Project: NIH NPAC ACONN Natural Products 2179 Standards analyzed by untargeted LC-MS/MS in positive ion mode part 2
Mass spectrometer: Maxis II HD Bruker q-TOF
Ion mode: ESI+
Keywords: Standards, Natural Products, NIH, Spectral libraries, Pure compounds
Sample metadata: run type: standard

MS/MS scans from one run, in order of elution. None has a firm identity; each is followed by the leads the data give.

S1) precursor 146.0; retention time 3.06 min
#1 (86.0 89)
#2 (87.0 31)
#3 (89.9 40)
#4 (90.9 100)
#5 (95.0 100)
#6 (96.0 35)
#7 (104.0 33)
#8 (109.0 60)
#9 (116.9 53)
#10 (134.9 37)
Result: Reads as inorganic or metal-containing ion. A better scan would help confirm this. (p = 0.64)

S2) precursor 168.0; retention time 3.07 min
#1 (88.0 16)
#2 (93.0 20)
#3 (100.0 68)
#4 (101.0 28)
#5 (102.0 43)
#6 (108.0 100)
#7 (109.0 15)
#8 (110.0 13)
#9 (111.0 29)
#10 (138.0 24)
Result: Reads as magnesium adduct ion (MgC5H8N2OS+). (p = 0.67)

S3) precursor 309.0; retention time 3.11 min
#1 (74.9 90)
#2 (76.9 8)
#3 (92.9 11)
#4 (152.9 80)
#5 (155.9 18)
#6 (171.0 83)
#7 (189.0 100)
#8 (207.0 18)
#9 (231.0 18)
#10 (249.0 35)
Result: Reads as inorganic or metal-containing ion. (p = 0.80)

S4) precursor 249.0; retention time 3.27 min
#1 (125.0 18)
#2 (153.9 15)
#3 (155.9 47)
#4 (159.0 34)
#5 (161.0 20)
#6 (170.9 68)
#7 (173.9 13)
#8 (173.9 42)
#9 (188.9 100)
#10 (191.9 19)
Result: Reads as inorganic or metal-containing ion. A better scan would help confirm this. (p = 0.74)

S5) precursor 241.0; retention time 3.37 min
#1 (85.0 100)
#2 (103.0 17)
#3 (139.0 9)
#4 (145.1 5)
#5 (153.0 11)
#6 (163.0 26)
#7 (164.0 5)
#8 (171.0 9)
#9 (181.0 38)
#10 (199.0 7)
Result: Reads as inorganic or metal-containing ion. (p = 0.80)

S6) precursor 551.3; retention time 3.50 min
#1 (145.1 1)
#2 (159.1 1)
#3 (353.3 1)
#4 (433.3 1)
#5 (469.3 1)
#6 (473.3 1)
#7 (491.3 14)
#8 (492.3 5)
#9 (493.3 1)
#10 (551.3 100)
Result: Likely Alisol C monoacetate, CC(=O)OC(CC(C)C1=C2CC(O)C3C4(C)CCC(=O)C(C)(C)C4CCC3(C)C2(C)CC1=O)C1OC1(C)C (C32H48O6, [M+Na]+). (p = 0.70).
Structure candidates for C32H48O6 [M+Na]+, most likely first: Alisol C monoacetate, CC(=O)OC(CC(C)C1=C2CC(O)C3C4(C)CCC(=O)C(C)(C)C4CCC3(C)C2(C)CC1=O)C1OC1(C)C 0.70; CC(=O)OC(CC(C)C1(O)CCC2(C)C1=CC(=O)C1C3(C)CCC(=O)C(C)(C)C3CCC12C)C1OC1(C)C 0.05; CC(=O)OC(CC(C)C1=C2C=CC3C4(C)CCC(=O)C(C)(C)C4CCC3(C)C2(C)CC1=O)C(O)C(C)(C)O 0.04; something else 0.21

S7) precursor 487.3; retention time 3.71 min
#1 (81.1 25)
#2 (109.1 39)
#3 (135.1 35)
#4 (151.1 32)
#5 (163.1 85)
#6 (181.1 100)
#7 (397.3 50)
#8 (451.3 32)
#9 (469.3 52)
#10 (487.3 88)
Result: Best ion formula, uncertain: C30H47O5+. (p = 0.90)

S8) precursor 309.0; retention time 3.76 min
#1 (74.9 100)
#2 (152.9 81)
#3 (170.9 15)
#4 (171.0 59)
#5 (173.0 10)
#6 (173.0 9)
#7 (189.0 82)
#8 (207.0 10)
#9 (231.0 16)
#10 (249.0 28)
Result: Reads as inorganic or metal-containing ion. (p = 0.80)

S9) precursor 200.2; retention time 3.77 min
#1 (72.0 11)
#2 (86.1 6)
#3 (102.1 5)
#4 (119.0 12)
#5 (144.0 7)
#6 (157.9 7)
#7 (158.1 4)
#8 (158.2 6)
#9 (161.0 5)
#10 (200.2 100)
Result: Ion C12H26NO+, likely [M+H]+ of C12H25NO; structure open.

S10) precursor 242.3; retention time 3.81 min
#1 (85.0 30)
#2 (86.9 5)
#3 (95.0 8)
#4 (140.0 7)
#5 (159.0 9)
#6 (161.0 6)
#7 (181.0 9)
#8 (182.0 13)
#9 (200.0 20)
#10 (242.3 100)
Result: Best ion formula, uncertain: C16H36N+. A better scan would help confirm this.

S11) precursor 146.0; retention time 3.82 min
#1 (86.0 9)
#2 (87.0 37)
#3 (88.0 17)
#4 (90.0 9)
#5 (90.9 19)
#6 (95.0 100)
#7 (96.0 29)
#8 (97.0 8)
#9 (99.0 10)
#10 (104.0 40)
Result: Reads as inorganic or metal-containing ion. A better scan would help confirm this. (p = 0.77)

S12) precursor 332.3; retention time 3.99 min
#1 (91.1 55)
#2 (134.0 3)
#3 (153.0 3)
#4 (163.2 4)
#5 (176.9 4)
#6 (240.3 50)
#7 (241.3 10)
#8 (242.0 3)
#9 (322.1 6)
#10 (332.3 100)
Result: Likely Benzyl-dimethyl-tetradecylammonium, CCCCCCCCCCCCCC[N+](C)(C)Cc1ccccc1 or a close isomer (C23H42N, [M]+). A better scan would help confirm this. (p = 0.74).
Structure candidates, most likely first: Benzyl-dimethyl-tetradecylammonium, CCCCCCCCCCCCCC[N+](C)(C)Cc1ccccc1 as [M]+ 0.42; Piptamine(antibiotic), CCCCCCCCCCCCCCCN(C)Cc1ccccc1 as [M+H]+ 0.06; N-benzylhexadecan-1-amine, CCCCCCCCCCCCCCCCNCc1ccccc1 as [M+H]+ 0.05; something else 0.47

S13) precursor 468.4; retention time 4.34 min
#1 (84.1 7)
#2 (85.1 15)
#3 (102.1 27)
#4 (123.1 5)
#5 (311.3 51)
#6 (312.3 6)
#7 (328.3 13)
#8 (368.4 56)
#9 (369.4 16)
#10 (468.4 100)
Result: [M+H]+ of C29H57NO3; a weak lead is CCCCCCCCCCCCCCCCCC(=O)OCCN1C(C)(C)CC(O)CC1(C)C or something close to it. Likely class: Fatty Acyls. (p = 0.59).
Structure candidates for C29H57NO3 [M+H]+, most likely first: CCCCCCCCCCCCCCCCCC(=O)OCCN1C(C)(C)CC(O)CC1(C)C 0.59; something else 0.41

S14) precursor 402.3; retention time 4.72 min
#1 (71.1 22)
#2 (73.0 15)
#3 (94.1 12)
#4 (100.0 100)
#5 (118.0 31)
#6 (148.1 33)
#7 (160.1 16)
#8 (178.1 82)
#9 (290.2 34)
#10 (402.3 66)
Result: Best ion formula, uncertain: C22H44NO5+. (p = 0.80).
Structure candidates for C22H43NO5 [M+H]+, most likely first: CCCCC(CC)COC(=O)CCN(O)CCC(=O)OCC(CC)CCCC 0.31; something else 0.69

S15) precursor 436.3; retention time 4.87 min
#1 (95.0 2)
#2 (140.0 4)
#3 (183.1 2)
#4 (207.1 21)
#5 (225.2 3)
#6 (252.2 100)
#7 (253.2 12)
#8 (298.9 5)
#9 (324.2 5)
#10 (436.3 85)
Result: Best ion formula, uncertain: C23H43NNaO5+. (p = 0.66)
